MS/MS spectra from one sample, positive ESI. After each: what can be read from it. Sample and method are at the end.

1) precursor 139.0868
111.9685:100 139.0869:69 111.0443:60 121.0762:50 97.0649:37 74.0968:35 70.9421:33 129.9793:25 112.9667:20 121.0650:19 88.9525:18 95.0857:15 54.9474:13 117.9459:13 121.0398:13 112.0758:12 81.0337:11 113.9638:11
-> Precursor loses H2O to 121.0762, HCN to 112.0758. Ion C7H11N2O+, likely [M+H]+ of C7H10N2O; structure open. RT 43 s.

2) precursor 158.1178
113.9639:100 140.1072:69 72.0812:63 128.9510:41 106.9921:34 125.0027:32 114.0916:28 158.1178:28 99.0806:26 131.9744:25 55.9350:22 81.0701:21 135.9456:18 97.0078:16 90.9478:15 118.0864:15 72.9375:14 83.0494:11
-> Precursor loses H2O to 140.1072. Peaks explained: 140.1072 C8H14NO+, 114.0916 C6H12NO+, 99.0806 C6H11O+, 72.0812 C4H10N+. Ion formula C8H16NO2+; adduct and structure open. Much of the strong signal is not assigned to this ion. RT 64 s.

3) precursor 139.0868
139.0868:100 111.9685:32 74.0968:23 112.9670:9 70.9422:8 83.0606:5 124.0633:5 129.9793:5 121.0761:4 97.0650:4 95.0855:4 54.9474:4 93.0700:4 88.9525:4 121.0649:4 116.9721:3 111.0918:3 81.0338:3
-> Precursor loses H2O to 121.0761, CO to 111.0918. Best ion formula, uncertain: C7H11N2O+. The call may need more than this one scan. RT 79 s.

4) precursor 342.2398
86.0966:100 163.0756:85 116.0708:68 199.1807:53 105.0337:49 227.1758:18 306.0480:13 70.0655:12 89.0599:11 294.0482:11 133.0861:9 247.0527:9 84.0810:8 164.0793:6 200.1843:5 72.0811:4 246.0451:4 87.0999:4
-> Peaks explained: 163.0756 C10H11O2+, 116.0708 C5H10NO2+, 86.0966 C5H12N+. [M+H]+ of C17H31N3O4; a weak lead is Ile-Ile-Pro, CCC(C)C(N)C(=O)NC(C(=O)N1CCCC1C(=O)O)C(C)CC or something close to it. Confidence 0.52. RT 131 s.
Possible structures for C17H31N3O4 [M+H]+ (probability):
- Ile-Ile-Pro, CCC(C)C(N)C(=O)NC(C(=O)N1CCCC1C(=O)O)C(C)CC, p=0.06
- Ile-Leu-Pro, CCC(C)C(N)C(=O)NC(CC(C)C)C(=O)N1CCCC1C(=O)O, p=0.04
- not listed, p=0.90

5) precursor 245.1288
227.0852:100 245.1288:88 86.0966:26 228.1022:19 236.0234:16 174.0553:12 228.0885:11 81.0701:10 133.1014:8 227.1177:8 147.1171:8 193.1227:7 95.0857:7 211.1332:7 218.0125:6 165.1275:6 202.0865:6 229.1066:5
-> Precursor loses NH3 to 228.1022. Fragment formulas: 228.1022 C14H14NO2+, 174.0553 C10H8NO2+, 86.0966 C5H12N+. Ion C14H17N2O2+, likely [M+H]+ of C14H16N2O2; structure open. RT 134 s.

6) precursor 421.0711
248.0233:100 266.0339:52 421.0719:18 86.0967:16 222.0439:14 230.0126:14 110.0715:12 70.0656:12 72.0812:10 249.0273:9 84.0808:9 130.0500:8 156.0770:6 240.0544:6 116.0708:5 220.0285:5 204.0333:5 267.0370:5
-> Fragments with one fitting formula: 110.0715 C5H8N3+, 86.0967 C5H12N+, 70.0656 C4H8N+. Often a marker: 86.0967 (leucine or isoleucine immonium); isomers are possible. No confident formula. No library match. RT 139 s.

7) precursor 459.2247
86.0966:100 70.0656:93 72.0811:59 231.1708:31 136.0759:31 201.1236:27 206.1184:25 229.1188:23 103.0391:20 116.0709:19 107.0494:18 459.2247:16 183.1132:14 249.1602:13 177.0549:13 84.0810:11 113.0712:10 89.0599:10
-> Fragments with one fitting formula: 86.0966 C5H12N+, 72.0811 C4H10N+, 70.0656 C4H8N+. Often a marker: 86.0966 (leucine or isoleucine immonium), 70.0656 (proline immonium); isomers are possible. Ranked ion formulas (unconfirmed): C23H31N4O6+, score 0.48. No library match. RT 146 s.

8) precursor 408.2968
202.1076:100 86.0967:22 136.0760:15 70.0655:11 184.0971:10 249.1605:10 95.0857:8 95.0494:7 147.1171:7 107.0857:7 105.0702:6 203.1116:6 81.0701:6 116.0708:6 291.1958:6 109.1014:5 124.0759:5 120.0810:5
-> Fragments with one fitting formula: 136.0760 C8H10NO+, 86.0967 C5H12N+, 70.0655 C4H8N+. Often a marker: 136.0760 (tyrosine immonium), 86.0967 (leucine or isoleucine immonium); isomers are possible. Ranked ion formulas (unconfirmed): C20H42NO7+, score 0.33. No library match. RT 163 s.

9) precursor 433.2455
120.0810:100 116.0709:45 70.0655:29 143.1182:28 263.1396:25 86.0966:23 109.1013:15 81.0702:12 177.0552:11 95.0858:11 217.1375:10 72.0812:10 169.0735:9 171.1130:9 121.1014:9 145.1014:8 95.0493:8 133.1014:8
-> Ion C22H33N4O5+, likely [M+H]+ of C22H32N4O5; structure open. This scan alone may not settle the call. Confidence 0.92. RT 170 s.
Possible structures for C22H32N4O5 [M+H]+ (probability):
- CC(N)C(=O)NC(C(=O)NC(Cc1ccccc1)C(=O)N1CCCC1C(=O)O)C(C)C (in silico), p=0.13
- not listed, p=0.87

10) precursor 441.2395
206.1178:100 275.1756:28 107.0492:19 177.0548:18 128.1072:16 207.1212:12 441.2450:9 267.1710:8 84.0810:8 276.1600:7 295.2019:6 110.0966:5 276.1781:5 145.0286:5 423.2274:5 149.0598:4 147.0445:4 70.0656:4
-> Ranked ion formulas (unconfirmed): C25H33N2O5+, score 0.69. The first would be C25H32N2O5 as [M+H]+. Under C25H33N2O5+: assigned ions: 275.1756 C16H23N2O2+, 206.1178 C12H16NO2+. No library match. RT 180 s.

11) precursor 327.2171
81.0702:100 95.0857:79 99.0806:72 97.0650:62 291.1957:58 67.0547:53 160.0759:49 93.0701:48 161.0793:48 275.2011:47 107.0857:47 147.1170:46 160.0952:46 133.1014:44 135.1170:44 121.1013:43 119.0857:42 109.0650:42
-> Precursor loses 2 H2O to 291.1957. Fragments with one fitting formula: 99.0806 C6H11O+, 95.0857 C7H11+, 81.0702 C6H9+. No confident formula. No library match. RT 180 s.

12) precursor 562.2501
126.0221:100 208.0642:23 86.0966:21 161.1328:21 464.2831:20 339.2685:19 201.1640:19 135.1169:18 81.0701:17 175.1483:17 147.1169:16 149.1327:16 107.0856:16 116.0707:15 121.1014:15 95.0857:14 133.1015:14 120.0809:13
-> Best ion formula, uncertain: C26H44NO8S2+. Another ion of the same compound would help confirm this. Confidence 0.75. RT 196 s.

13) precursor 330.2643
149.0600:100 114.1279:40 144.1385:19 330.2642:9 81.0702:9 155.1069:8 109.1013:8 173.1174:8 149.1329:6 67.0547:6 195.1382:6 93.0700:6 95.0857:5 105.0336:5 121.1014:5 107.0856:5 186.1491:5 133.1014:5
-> Assigned ions: 149.0600 C9H9O2+, 144.1385 C8H18NO+, 114.1279 C7H16N+, 81.0702 C6H9+. Best ion formula, uncertain: C18H36NO4+. Confidence 0.84. RT 201 s.

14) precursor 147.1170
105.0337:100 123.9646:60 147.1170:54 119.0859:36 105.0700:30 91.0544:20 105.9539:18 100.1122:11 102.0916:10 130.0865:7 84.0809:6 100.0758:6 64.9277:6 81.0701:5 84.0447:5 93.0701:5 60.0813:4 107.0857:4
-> Precursor loses C2H4 to 119.0859, C3H6 to 105.0700, C4H8 to 91.0544. Fragments: 119.0859 C9H11+, 105.0700 C8H9+, 91.0544 C7H7+. Ion formula C11H15+; adduct and structure open. May be an in-source fragment. Much of the strong signal is not assigned to this ion. RT 211 s.

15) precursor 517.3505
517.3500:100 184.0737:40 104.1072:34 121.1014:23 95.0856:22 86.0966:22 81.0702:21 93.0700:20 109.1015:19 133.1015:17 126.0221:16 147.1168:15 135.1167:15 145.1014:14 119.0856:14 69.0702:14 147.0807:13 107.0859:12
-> Fragments with one fitting formula: 104.1072 C5H14NO+, 95.0856 C7H11+, 86.0966 C5H12N+. Often a marker: 104.1072 (choline); isomers are possible. No confident formula. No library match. RT 236 s.

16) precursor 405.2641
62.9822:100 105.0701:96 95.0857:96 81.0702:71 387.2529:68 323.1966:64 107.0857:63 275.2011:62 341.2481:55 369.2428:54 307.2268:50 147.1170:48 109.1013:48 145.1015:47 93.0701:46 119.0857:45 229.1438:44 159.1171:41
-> Precursor loses H2O to 387.2529, 2 H2O to 369.2428, CH2O2 + H2O to 341.2481. Fragment formulas: 105.0701 C8H9+, 95.0857 C7H11+. Ion formula C24H37O5+; adduct and structure open. Class: Steroids and steroid derivatives. Confidence 0.99. RT 241 s.

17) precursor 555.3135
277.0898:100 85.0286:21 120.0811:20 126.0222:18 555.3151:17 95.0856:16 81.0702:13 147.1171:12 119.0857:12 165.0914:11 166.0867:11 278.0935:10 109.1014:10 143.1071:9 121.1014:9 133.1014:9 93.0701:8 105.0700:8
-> Fragments with one fitting formula: 120.0811 C8H10N+, 95.0856 C7H11+, 85.0286 C4H5O2+. Often a marker: 120.0811 (phenylalanine immonium); isomers are possible. No confident formula. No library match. RT 243 s.

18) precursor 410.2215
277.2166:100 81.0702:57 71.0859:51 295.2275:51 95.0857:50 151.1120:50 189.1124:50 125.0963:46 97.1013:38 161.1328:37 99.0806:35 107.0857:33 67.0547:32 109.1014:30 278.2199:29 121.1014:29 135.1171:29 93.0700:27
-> Fragments with one fitting formula: 95.0857 C7H11+, 81.0702 C6H9+, 71.0859 C5H11+. No confident formula. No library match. RT 244 s.

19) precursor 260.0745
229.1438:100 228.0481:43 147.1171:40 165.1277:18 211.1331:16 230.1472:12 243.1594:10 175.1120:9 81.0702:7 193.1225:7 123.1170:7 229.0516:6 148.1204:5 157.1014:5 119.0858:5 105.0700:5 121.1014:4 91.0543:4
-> Precursor loses CH4O to 228.0481. Best ion formula, uncertain: C14H14NO2S+. The call may need more than this one scan. Much of the strong signal is not assigned to this ion. RT 255 s.

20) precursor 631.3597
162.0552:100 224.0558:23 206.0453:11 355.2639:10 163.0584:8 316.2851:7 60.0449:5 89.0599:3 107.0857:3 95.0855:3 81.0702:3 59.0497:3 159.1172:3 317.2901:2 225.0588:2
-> Ion C34H51N2O9+, likely [M+NH4]+ of C34H47NO9; structure open. Class: Steroids and steroid derivatives. Confidence 0.74. RT 266 s.

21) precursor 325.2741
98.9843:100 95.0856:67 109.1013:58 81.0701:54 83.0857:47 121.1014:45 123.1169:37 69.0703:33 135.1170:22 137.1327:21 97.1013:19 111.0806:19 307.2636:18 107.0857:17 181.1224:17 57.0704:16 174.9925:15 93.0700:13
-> Precursor loses H2O to 307.2636. Assigned ions: 109.1013 C8H13+, 95.0856 C7H11+. Ion formula C20H37O3+; adduct and structure open. Confidence 0.99. RT 267 s.

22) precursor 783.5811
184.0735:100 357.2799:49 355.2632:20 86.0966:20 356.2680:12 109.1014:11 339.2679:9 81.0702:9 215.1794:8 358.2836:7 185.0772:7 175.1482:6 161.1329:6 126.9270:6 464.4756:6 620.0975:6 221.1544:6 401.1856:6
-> Fragments with one fitting formula: 109.1014 C8H13+, 86.0966 C5H12N+, 81.0702 C6H9+. No confident formula. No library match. RT 290 s.

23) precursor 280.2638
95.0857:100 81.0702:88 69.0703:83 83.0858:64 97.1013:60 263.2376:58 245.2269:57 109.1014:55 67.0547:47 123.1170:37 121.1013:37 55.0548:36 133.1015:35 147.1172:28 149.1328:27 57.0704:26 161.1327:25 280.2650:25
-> Precursor loses NH3 to 263.2376, H2O + NH3 to 245.2269. Main product ions: 95.0857 C7H11+, 81.0702 C6H9+, 69.0703 C5H9+. Ion formula C18H34NO+; adduct and structure open. Class: Fatty Acyls. Confidence 1.00. RT 297 s.

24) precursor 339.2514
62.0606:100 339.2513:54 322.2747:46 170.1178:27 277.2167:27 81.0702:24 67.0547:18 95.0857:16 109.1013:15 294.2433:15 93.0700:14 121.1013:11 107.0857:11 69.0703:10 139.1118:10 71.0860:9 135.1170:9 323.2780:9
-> Main product ions: 95.0857 C7H11+, 81.0702 C6H9+, 67.0547 C5H7+. Ion formula C18H36NaO4+; adduct and structure open. RT 298 s.

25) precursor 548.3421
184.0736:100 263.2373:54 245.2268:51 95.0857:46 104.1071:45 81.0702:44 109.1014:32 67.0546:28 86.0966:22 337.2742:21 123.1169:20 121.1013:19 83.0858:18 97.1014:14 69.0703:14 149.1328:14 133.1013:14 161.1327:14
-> Fragments with one fitting formula: 104.1071 C5H14NO+, 95.0857 C7H11+, 81.0702 C6H9+. Often a marker: 104.1071 (choline); isomers are possible. No confident formula. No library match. RT 319 s.

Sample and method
Sample origin: Mus musculus
Acquired on: Q Exactive
Study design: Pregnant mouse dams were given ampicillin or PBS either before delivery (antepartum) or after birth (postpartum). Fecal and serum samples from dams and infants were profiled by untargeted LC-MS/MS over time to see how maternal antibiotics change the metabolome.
Method: C18 positive mode DDA Q Exactive
Material: feces
Data set: Maternal Infant Mouse Antibiotics
Tags: antibiotics, milk
